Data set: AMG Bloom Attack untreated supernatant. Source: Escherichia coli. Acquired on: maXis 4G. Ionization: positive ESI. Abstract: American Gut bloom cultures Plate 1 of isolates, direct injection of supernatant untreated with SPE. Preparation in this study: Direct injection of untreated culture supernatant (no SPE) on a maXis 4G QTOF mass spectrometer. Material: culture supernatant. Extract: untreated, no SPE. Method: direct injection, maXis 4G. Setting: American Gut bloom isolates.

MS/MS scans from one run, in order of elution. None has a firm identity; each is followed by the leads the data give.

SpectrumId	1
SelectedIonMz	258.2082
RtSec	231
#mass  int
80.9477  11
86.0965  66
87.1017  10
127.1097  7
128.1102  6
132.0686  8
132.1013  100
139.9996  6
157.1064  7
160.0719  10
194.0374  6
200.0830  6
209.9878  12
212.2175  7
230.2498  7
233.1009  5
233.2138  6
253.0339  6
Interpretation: C14H28NO3+; most likely C14H27NO3 as [M+H]+. No structure assigned. Class: Carboxylic acids and derivatives. A better scan would help confirm this.
Ranked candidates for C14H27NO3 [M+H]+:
Leu-C8:0, CCCCCCCC(=O)NC(CC(C)C)C(=O)O: 0.13
2-(octanoylamino)hexanoic acid, CCCCCCCC(=O)NC(CCCC)C(=O)O: 0.05
other: 0.82
Peaks:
132.1013: C6H14NO2+ (C8H14O lost)
86.0965: C5H12N+ (C9H16O3 lost)

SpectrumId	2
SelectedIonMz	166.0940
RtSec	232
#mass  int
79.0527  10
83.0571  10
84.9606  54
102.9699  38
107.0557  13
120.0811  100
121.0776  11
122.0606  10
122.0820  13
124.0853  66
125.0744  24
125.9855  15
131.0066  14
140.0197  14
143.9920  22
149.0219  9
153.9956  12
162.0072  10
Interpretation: By mass alone: 122.0820 C4H12NO3+.

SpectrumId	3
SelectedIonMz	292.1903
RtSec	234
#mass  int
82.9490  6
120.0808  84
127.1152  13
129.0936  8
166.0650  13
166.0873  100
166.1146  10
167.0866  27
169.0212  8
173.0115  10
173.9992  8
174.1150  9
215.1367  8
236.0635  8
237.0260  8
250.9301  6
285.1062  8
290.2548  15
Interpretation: Likely Phe-C8:0, CCCCCCCC(=O)NC(Cc1ccccc1)C(=O)O or a close isomer (C17H25NO3, [M+H]+). Class: Carboxylic acids and derivatives.
Ranked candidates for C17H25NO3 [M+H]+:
Phe-C8:0, CCCCCCCC(=O)NC(Cc1ccccc1)C(=O)O: 0.43
CC(C)CCCCC(=O)NC(Cc1ccccc1)C(=O)O (in silico): 0.03
other: 0.54
Peaks:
166.0873: C9H12NO2+ (C8H14O lost)
120.0808: C8H10N+ (C9H16O3 lost)

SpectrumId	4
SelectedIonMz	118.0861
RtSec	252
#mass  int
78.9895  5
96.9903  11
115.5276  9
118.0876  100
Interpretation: Tentative composition C5H12NO2+. A better scan would help confirm this.

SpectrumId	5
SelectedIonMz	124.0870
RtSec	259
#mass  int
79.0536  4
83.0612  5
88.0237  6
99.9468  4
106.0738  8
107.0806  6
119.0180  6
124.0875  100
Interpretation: Tentative composition C6H10N3+.

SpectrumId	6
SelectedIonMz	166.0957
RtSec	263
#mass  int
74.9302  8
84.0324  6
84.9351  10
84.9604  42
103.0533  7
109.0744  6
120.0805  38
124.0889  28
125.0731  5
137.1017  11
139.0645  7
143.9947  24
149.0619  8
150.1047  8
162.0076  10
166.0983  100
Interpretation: C8H12N3O+; most likely C8H11N3O as [M+H]+. No structure assigned.

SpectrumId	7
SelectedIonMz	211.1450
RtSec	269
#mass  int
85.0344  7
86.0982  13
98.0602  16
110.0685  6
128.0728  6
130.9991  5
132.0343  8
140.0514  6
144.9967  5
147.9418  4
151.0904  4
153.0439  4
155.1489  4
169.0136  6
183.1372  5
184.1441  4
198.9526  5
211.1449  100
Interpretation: C11H19N2O2+; most likely C11H18N2O2 as [M+H]+. No structure assigned.

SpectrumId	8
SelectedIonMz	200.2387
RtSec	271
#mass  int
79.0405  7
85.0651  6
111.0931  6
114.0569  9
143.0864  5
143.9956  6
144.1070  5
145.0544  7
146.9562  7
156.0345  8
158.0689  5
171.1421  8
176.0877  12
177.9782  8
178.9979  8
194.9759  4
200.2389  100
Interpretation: Tentative composition C13H30N+. A better scan would help confirm this.
